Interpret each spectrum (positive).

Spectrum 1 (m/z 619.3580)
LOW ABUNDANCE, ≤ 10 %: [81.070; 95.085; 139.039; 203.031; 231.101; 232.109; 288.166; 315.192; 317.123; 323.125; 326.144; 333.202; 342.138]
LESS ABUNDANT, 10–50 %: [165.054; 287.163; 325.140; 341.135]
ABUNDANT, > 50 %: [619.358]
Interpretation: Small ions: 139.039 C7H7O3+, 95.085 C7H11+, 81.070 C6H9+. Retention 8.2 min.

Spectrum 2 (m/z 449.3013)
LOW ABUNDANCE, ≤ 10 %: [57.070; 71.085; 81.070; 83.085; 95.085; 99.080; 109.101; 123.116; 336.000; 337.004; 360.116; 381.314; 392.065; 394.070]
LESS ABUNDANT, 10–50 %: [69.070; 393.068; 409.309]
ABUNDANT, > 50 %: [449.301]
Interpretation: Best ion formula, uncertain: C28H42NaO3+. Retention 8.2 min.
Peak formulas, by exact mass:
- 57.070: C4H9+
- 69.070: C5H9+
- 71.085: C5H11+
- 81.070: C6H9+
- 83.085: C6H11+
- 95.085: C7H11+
- 99.080: C6H11O+
- 109.101: C8H13+
- 123.116: C9H15+
- 381.314: C27H41O+ loss of CHNaO2
- 409.309: C28H41O2+ loss of HNaO
- 449.301: precursor

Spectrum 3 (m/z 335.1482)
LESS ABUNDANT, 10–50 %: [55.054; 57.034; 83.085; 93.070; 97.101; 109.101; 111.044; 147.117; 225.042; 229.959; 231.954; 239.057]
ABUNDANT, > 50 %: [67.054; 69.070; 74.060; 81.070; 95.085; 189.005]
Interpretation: Best ion formula, uncertain: C18H23O6+. Retention 8.2 min.
Peak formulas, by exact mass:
- 55.054: C4H7+
- 57.034: C3H5O+
- 67.054: C5H7+
- 69.070: C5H9+
- 81.070: C6H9+
- 83.085: C6H11+
- 93.070: C7H9+
- 95.085: C7H11+
- 97.101: C7H13+
- 109.101: C8H13+
- 111.044: C6H7O2+
- 147.117: C11H15+ loss of C7H8O6

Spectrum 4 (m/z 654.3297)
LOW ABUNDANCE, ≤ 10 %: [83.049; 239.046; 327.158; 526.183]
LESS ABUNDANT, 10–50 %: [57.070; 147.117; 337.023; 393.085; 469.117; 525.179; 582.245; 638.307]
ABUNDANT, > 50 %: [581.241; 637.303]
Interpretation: [M+NH4]+ of C33H50O8P2; best candidate, uncertain: CC(C)(C)c1ccc(OP2(=O)OCC3(CO2)COP(=O)(Oc2ccc(C(C)(C)C)cc2C(C)(C)C)OC3)c(C(C)(C)C)c1. Class: Organic phosphoric acids and derivatives. Retention 8.3 min.
Possible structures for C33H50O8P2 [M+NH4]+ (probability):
- CC(C)(C)c1ccc(OP2(=O)OCC3(CO2)COP(=O)(Oc2ccc(C(C)(C)C)cc2C(C)(C)C)OC3)c(C(C)(C)C)c1, p=64%
- not listed, p=36%
Peak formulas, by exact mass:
- 57.070: C4H9+
- 83.049: C5H7O+
- 147.117: C11H15+
- 239.046: C11H12O4P+
- 327.158: C20H23O4+
- 337.023: C11H15O8P2+
- 393.085: C15H23O8P2+
- 469.117: C21H27O8P2+ loss of C12H27N
- 525.179: C25H35O8P2+ loss of C8H19N
- 581.241: C29H43O8P2+ loss of C4H11N
- 637.303: C33H51O8P2+ loss of NH3

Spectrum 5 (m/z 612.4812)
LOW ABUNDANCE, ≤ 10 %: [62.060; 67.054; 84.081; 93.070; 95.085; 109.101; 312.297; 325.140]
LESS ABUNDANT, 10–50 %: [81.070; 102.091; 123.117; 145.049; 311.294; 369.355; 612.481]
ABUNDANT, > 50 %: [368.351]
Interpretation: Best ion formula, uncertain: C35H66NO7+. Retention 8.1 min.
Possible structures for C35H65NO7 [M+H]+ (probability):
- CCCCCCCCCCCCCCCCCC(=O)OCCN1C(C)(C)CC(OC(=O)CCC(=O)OCCO)CC1(C)C (in silico), p=20%
- not listed, p=80%
Peak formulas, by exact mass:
- 62.060: C2H8NO+
- 67.054: C5H7+
- 81.070: C6H9+
- 84.081: C5H10N+
- 93.070: C7H9+
- 95.085: C7H11+
- 102.091: C5H12NO+
- 109.101: C8H13+
- 123.117: C9H15+
- 145.049: C6H9O4+
- 311.294: C20H39O2+
- 368.351: C23H46NO2+
- 612.481: precursor

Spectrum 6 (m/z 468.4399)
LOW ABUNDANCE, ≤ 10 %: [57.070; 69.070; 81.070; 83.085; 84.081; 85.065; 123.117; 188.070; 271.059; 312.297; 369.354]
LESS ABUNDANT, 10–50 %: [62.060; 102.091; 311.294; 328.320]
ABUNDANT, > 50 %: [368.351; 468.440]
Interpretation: [M+H]+ of C29H57NO3; probably CCCCCCCCCCCCCCCCCC(=O)OCCN1C(C)(C)CC(O)CC1(C)C or a near isomer. Class: Fatty Acyls. Retention 8.2 min.
Possible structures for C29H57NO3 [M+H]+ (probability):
- CCCCCCCCCCCCCCCCCC(=O)OCCN1C(C)(C)CC(O)CC1(C)C, p=70%
- not listed, p=30%
Peak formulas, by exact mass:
- 57.070: C4H9+
- 62.060: C2H8NO+
- 69.070: C5H9+
- 81.070: C6H9+
- 83.085: C6H11+
- 84.081: C5H10N+
- 85.065: C5H9O+
- 102.091: C5H12NO+
- 123.117: C9H15+
- 311.294: C20H39O2+ loss of C9H19NO
- 328.320: C20H42NO2+ loss of C9H16O
- 368.351: C23H46NO2+ loss of C6H12O
- 468.440: precursor

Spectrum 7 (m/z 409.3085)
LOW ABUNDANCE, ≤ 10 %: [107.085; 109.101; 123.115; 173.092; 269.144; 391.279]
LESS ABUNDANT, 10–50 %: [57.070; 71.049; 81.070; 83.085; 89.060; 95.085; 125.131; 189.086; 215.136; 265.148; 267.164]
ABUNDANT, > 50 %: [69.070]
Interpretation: Best ion formula, uncertain: C28H41O2+. May be an in-source fragment. Retention 8.1 min.
Peak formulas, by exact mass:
- 57.070: C4H9+
- 69.070: C5H9+
- 71.049: C4H7O+
- 81.070: C6H9+
- 83.085: C6H11+
- 95.085: C7H11+
- 107.085: C8H11+
- 109.101: C8H13+

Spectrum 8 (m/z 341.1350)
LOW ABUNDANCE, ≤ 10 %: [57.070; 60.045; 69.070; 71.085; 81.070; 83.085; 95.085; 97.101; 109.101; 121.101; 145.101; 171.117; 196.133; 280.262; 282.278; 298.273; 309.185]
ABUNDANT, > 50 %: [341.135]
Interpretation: Small ions: 171.117 C13H15+, 145.101 C11H13+, 121.101 C9H13+, 109.101 C8H13+, 97.101 C7H13+, 95.085 C7H11+, 83.085 C6H11+, 81.070 C6H9+, 71.085 C5H11+, 69.070 C5H9+, 60.045 C2H6NO+, 57.070 C4H9+. Retention 8.2 min.

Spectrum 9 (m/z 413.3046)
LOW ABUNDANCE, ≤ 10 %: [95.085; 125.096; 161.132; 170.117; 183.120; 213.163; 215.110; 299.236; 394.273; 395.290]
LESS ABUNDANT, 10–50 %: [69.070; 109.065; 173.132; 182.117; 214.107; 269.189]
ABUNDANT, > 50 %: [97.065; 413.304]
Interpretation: Best ion formula, uncertain: C27H41O3+. Retention 8.4 min.
Possible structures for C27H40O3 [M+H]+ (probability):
- spirost-4-en-3-one, CC1CCC2(OC1)OC1CC3C4CCC5=CC(=O)CCC5(C)C4CCC3(C)C1C2C, p=44%
- not listed, p=56%
Peak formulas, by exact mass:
- 69.070: C5H9+
- 95.085: C7H11+
- 97.065: C6H9O+
- 109.065: C7H9O+
- 125.096: C8H13O+
- 161.132: C12H17+
- 173.132: C13H17+
- 213.163: C16H21+
- 269.189: C19H25O+ loss of C8H16O2
- 299.236: C21H31O+ loss of C6H10O2
- 413.304: precursor

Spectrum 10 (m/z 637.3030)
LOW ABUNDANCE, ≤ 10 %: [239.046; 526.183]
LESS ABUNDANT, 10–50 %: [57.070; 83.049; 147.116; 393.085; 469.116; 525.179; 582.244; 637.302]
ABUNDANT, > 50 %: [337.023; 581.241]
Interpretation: Best ion formula, uncertain: C33H51O8P2+. Retention 8.3 min.
Possible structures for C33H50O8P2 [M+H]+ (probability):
- CC(C)(C)c1ccc(OP2(=O)OCC3(CO2)COP(=O)(Oc2ccc(C(C)(C)C)cc2C(C)(C)C)OC3)c(C(C)(C)C)c1, p=47%
- not listed, p=53%
Peak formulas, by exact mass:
- 57.070: C4H9+
- 83.049: C5H7O+
- 147.116: C11H15+
- 239.046: C11H12O4P+
- 337.023: C11H15O8P2+
- 393.085: C15H23O8P2+
- 469.116: C21H27O8P2+ loss of C12H24
- 525.179: C25H35O8P2+ loss of C8H16
- 581.241: C29H43O8P2+ loss of C4H8
- 637.302: precursor

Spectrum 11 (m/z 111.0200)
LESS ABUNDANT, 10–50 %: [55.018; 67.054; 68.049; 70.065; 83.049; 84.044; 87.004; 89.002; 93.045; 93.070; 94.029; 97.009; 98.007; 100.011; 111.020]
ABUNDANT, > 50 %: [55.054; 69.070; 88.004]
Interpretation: Small ions: 55.018 C3H3O+. Retention 8.2 min.

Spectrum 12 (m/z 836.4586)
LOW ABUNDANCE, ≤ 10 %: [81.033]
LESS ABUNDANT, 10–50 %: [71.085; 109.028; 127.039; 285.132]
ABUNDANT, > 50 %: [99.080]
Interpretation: Small ions: 127.039 C6H7O3+, 109.028 C6H5O2+, 99.080 C6H11O+, 71.085 C5H11+. Retention 8.2 min.

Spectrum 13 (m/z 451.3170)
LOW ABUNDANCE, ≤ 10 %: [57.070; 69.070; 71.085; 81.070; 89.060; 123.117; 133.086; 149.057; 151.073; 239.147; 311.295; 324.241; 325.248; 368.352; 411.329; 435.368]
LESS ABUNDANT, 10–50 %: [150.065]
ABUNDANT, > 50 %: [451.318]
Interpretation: Likely formula C28H44O3 ([M+Na]+, ion C28H44NaO3+). Retention 8.1 min.
Peak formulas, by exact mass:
- 57.070: C4H9+
- 69.070: C5H9+
- 71.085: C5H11+
- 81.070: C6H9+
- 123.117: C9H15+
- 149.057: C7H10NaO2+
- 151.073: C7H12NaO2+
- 324.241: C21H33NaO+•
- 451.318: precursor

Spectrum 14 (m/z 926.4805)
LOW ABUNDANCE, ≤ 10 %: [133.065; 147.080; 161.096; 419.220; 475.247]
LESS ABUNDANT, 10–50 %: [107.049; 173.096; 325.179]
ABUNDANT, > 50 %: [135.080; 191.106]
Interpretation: [M+NH4]+ of C57H64O10; best candidate, uncertain: CC(C)(c1ccc(OCC(O)COc2ccc(C(C)(C)c3ccc(OCC4CO4)cc3)cc2)cc1)c1ccc(OCC(O)COc2ccc(C(C)(C)c3ccc(OCC4CO4)cc3)cc2)cc1. Class: Benzene and substituted derivatives. Retention 8.4 min.
Possible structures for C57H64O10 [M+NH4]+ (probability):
- CC(C)(c1ccc(OCC(O)COc2ccc(C(C)(C)c3ccc(OCC4CO4)cc3)cc2)cc1)c1ccc(OCC(O)COc2ccc(C(C)(C)c3ccc(OCC4CO4)cc3)cc2)cc1, p=65%
- not listed, p=35%
Peak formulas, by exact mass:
- 107.049: C7H7O+
- 133.065: C9H9O+
- 135.080: C9H11O+
- 147.080: C10H11O+
- 161.096: C11H13O+
- 173.096: C12H13O+
- 191.106: C12H15O2+
- 325.179: C21H25O3+
- 419.220: C27H31O4+
- 475.247: C30H35O5+

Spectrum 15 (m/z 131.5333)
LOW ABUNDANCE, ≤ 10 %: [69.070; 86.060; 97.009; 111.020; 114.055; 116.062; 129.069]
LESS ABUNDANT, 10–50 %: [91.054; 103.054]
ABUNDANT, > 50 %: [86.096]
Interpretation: Not annotated. Retention 8.1 min.

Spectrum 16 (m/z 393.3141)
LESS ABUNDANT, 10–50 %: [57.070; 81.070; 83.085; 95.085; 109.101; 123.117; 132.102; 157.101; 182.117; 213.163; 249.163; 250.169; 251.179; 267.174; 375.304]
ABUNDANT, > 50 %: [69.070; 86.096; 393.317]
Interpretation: Losses from the precursor: H2O to 375.304. Small ions: 157.101 C12H13+, 132.102 C6H14NO2+, 123.117 C9H15+, 109.101 C8H13+, 95.085 C7H11+, 86.096 C5H12N+, 83.085 C6H11+, 81.070 C6H9+, 69.070 C5H9+, 57.070 C4H9+. Retention 8.1 min.

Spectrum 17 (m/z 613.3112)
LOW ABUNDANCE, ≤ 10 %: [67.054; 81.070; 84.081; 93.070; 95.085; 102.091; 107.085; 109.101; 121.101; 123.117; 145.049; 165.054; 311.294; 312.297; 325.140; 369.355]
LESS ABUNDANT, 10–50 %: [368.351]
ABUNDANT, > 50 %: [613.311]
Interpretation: Small ions: 145.049 C6H9O4+, 123.117 C9H15+, 121.101 C9H13+, 109.101 C8H13+, 107.085 C8H11+, 102.091 C5H12NO+, 95.085 C7H11+, 93.070 C7H9+, 84.081 C5H10N+, 81.070 C6H9+, 67.054 C5H7+. Tentative formulas, best first: C34H49N2O4S2+ (score 0.13, explains 90%). Retention 8.1 min.

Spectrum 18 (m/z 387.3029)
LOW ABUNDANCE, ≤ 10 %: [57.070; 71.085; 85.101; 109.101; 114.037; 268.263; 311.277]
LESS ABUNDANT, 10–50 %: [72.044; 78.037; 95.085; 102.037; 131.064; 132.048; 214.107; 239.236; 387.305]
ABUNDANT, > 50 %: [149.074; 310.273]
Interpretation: Likely formula C21H42N2O2S ([M+H]+, ion C21H43N2O2S+). Retention 8.1 min.
Possible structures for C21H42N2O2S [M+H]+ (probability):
- CCCCCCCCCCCCCCCC(=O)NCCC(=O)NCCS (in silico), p=14%
- not listed, p=86%
Peak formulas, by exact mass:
- 57.070: C4H9+
- 71.085: C5H11+
- 72.044: C3H6NO+
- 78.037: C2H8NS+
- 85.101: C6H13+
- 95.085: C7H11+
- 102.037: C4H8NS+
- 109.101: C8H13+
- 114.037: C5H8NS+
- 131.064: C5H11N2S+
- 132.048: C5H10NOS+
- 149.074: C5H13N2OS+
- 239.236: C16H31O+ loss of C5H12N2OS
- 268.263: C17H34NO+ loss of C4H9NOS
- 310.273: C19H36NO2+ loss of C2H7NS
- 387.305: precursor

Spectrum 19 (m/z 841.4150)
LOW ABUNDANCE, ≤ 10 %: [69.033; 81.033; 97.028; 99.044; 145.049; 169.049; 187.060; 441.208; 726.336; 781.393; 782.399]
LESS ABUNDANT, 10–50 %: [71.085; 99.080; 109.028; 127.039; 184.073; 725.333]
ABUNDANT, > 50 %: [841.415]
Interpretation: Losses from the precursor: C2H4O2 to 781.393. Small ions: 169.049 C8H9O4+, 145.049 C6H9O4+, 127.039 C6H7O3+, 109.028 C6H5O2+, 99.080 C6H11O+, 99.044 C5H7O2+, 97.028 C5H5O2+, 81.033 C5H5O+, 71.085 C5H11+, 69.033 C4H5O+. Retention 8.1 min.

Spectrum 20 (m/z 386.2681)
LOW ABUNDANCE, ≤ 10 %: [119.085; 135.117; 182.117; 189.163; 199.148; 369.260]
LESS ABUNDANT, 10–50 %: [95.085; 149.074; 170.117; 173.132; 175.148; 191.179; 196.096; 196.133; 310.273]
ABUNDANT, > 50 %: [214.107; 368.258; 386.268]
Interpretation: Likely formula C24H35NO3 ([M+H]+, ion C24H36NO3+). Retention 8.2 min.
Peak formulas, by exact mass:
- 95.085: C7H11+
- 119.085: C9H11+
- 135.117: C10H15+
- 170.117: C9H16NO2+
- 173.132: C13H17+
- 175.148: C13H19+
- 182.117: C10H16NO2+
- 189.163: C14H21+ loss of C10H15NO3
- 191.179: C14H23+ loss of C10H13NO3
- 196.096: C10H14NO3+ loss of C14H22
- 196.133: C11H18NO2+ loss of C13H18O
- 199.148: C15H19+ loss of C9H17NO3
- 368.258: C24H34NO2+ loss of H2O
- 386.268: precursor

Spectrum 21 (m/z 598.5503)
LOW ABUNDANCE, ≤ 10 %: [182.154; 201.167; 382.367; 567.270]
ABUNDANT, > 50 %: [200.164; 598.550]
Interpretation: Best ion formula, uncertain: C35H72N3O4+. Retention 8.3 min.
Peak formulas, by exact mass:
- 182.154: C11H20NO+
- 200.164: C11H22NO2+
- 382.367: C24H48NO2+
- 598.550: precursor

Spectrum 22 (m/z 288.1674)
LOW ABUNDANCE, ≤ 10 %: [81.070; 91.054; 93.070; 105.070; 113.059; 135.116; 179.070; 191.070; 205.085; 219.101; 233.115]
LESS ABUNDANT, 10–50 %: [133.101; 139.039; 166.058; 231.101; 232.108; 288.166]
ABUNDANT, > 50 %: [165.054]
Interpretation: Best ion formula, uncertain: C18H23O3+. What was isolated is the M+1 isotope of that ion. Retention 8.3 min.

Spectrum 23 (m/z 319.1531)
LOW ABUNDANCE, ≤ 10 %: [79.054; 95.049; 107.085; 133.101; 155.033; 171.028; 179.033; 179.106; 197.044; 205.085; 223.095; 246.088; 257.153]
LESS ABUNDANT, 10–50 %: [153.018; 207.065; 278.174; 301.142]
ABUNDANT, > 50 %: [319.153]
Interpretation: Likely formula C18H22O5 ([M+H]+, ion C18H23O5+). Retention 8.2 min.
Peak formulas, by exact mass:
- 79.054: C6H7+
- 95.049: C6H7O+
- 107.085: C8H11+
- 153.018: C7H5O4+ loss of C11H18O
- 155.033: C7H7O4+ loss of C11H16O
- 171.028: C7H7O5+ loss of C11H16
- 179.033: C9H7O4+ loss of C9H16O
- 179.106: C11H15O2+ loss of C7H8O3
- 197.044: C9H9O5+ loss of C9H14
- 205.085: C12H13O3+ loss of C6H10O2
- 207.065: C11H11O4+ loss of C7H12O
- 246.088: C14H14O4+•
- 257.153: C17H21O2+ loss of CH2O3
- 301.142: C18H21O4+ loss of H2O
- 319.153: precursor

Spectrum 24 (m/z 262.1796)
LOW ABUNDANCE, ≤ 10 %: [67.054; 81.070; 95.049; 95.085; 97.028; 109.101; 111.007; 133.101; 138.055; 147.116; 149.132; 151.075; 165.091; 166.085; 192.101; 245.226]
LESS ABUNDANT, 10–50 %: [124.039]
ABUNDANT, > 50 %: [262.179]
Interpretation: Likely formula C16H23NO2 ([M+H]+, ion C16H24NO2+). Retention 8.3 min.
Possible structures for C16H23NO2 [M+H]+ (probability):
- deoxy-PF1140, CC1CC(C)C2c3c(ccnc3O)OC(C)C2(C)C1, p=4%
- C=CC1(C)CC(C)CC(C)C1c1c(O)cc[nH]c1=O, p=4%
- CCC1CC(CC)C2C3CC(c4c(O)[nH]c(O)c43)C12, p=3%
- not listed, p=89%
Peak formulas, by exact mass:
- 67.054: C5H7+ loss of C11H17NO2
- 81.070: C6H9+ loss of C10H15NO2
- 95.049: C6H7O+ loss of C10H17NO
- 95.085: C7H11+ loss of C9H13NO2
- 97.028: C5H5O2+ loss of C11H19N
- 109.101: C8H13+ loss of C8H11NO2
- 124.039: C6H6NO2+ loss of C10H18
- 138.055: C7H8NO2+ loss of C9H16
- 147.116: C11H15+ loss of C5H9NO2
- 149.132: C11H17+ loss of C5H7NO2
- 151.075: C9H11O2+ loss of C7H13N
- 165.091: C10H13O2+ loss of C6H11N
- 192.101: C11H14NO2+ loss of C5H10
- 262.179: precursor

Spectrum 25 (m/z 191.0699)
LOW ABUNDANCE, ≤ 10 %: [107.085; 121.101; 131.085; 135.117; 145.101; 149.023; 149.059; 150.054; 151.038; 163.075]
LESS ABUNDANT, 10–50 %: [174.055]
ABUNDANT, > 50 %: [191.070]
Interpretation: Reads as calcium adduct ion (CaC5H15N2O3+). This scan alone may not settle the call. Retention 8.2 min.

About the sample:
Sample origin: Alternaria
MS platform: Q Exactive
Preparation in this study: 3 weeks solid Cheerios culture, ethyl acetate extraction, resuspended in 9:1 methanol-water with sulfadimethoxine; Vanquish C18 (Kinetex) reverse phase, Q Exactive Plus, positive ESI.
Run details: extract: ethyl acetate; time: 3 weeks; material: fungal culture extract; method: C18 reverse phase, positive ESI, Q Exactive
Data set: Chemical and Genetic Fungal Diversity
Keywords: LCMS, ALTERNARIA
